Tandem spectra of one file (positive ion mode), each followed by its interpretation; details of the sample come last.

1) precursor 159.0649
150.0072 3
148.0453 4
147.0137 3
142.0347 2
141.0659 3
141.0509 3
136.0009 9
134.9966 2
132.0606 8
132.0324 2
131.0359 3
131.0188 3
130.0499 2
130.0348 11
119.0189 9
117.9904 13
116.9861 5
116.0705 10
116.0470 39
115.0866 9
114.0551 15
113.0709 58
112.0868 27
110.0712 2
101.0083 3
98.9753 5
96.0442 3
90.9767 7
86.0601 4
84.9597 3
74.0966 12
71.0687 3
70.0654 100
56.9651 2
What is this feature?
Reads as inorganic or metal-containing ion. This scan alone may not settle the call. (p = 0.69). RT = 0.2 min

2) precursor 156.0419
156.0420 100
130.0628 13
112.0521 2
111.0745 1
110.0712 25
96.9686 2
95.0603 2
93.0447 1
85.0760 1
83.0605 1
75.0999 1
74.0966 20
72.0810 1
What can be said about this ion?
Formula: undetermined. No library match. RT = 0.2 min

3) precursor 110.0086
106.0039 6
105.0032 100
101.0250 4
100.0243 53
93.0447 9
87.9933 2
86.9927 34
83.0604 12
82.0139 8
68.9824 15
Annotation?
Likely magnesium adduct ion: MgC3H4NO2+. (p = 0.96). RT = 0.2 min

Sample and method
Sample origin: Homo sapiens
Instrument: Q Exactive
Preparation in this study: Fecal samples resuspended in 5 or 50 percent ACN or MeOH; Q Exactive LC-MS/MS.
Run details: extract: 5% acetonitrile; material: feces
Dataset: Fecal characterization test dataset
Keywords: feces
MassIVE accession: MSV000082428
